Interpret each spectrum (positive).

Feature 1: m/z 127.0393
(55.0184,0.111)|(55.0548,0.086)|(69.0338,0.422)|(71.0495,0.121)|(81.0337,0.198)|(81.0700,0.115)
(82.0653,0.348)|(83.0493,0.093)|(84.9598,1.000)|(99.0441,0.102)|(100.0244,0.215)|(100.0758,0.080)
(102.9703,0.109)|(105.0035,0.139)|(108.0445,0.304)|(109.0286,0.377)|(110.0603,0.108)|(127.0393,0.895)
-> Tentative composition C6H7O3+. Retention 1.8 min.

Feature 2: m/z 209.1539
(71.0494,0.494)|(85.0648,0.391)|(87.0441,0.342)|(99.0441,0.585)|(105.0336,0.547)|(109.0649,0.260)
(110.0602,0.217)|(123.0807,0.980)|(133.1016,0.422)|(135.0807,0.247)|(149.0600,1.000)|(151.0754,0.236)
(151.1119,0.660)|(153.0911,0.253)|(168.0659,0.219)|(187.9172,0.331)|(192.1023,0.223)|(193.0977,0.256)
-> C13H21O2+; most likely C13H20O2 as [M+H]+. No structure assigned. Estimated probability 1.00. Retention 1.9 min.
Peaks:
71.0494 = C4H7O+
85.0648 = C5H9O+
87.0441 = C4H7O2+
99.0441 = C5H7O2+
105.0336 = C7H5O+
109.0649 = C7H9O+
123.0807 = C8H11O+
133.1016 = C10H13+
135.0807 = C9H11O+
151.0754 = C9H11O2+
151.1119 = C10H15O+
153.0911 = C9H13O2+
Candidates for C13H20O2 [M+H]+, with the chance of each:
CC(=O)C=CC12OC1(C)CCCC2(C)C, p=0.31
CC(=O)C=CC1C(C)=CC(O)CC1(C)C, p=0.14
not listed, p=0.55

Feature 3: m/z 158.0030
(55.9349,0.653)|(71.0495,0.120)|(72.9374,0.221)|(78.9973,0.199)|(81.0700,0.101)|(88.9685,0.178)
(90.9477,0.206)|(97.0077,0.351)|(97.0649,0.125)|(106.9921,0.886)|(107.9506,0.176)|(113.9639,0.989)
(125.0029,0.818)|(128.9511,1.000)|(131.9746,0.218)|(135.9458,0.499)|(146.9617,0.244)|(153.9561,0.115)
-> Likely iron adduct ion: FeC5H10O2+. Estimated probability 0.97. Retention 1.9 min.

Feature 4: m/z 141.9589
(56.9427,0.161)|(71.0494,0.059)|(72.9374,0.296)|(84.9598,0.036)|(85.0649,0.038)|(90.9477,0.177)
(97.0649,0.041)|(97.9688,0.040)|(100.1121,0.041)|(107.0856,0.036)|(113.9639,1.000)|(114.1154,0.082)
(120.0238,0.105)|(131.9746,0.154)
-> Reads as inorganic or metal-containing ion. Estimated probability 0.80. Retention 1.9 min.

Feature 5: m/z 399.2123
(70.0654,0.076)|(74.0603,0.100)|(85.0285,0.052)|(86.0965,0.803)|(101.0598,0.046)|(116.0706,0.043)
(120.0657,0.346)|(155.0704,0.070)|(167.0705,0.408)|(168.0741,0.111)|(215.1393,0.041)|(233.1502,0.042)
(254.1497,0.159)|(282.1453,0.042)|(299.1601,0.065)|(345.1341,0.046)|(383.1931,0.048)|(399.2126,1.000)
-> Small ions: 155.0704 C8H11O3+, 120.0657 C4H10NO3+, 116.0706 C5H10NO2+, 101.0598 C5H9O2+, 86.0965 C5H12N+, 85.0285 C4H5O2+, 74.0603 C3H8NO+, 70.0654 C4H8N+. Ranked ion formulas (unconfirmed): C19H31N2O7+, score 0.49. Retention 1.8 min.

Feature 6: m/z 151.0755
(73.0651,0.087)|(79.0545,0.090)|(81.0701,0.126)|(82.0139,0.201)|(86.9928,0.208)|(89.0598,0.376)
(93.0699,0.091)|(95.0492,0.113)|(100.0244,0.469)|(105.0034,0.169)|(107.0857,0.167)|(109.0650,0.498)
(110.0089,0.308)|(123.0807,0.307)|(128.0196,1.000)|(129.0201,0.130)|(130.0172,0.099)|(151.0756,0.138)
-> Ion formula C9H11O2+; adduct and structure open. Much of the strong signal is not assigned to this ion. Retention 1.9 min.

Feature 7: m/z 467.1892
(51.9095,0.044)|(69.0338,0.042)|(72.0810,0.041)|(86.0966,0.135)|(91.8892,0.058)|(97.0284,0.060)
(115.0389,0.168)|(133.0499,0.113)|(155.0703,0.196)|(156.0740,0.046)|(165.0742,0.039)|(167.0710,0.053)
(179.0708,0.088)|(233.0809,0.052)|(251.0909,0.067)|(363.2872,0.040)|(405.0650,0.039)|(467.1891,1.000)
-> Small ions: 167.0710 C9H11O3+, 155.0703 C8H11O3+, 133.0499 C5H9O4+, 115.0389 C5H7O3+, 97.0284 C5H5O2+, 86.0966 C5H12N+, 72.0810 C4H10N+, 69.0338 C4H5O+. Retention 1.9 min.

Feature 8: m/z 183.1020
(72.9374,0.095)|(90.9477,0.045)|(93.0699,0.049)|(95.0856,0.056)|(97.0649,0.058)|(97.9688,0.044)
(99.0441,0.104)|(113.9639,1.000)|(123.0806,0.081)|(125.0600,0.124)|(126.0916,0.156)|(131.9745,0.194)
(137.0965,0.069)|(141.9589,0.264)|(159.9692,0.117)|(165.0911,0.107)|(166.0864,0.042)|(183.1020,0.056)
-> Ion formula C10H15O3+; adduct and structure open. A better scan would help confirm this. Much of the strong signal is not assigned to this ion. Retention 1.9 min.

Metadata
Sample origin: Homo sapiens
Acquired on: Q Exactive
Study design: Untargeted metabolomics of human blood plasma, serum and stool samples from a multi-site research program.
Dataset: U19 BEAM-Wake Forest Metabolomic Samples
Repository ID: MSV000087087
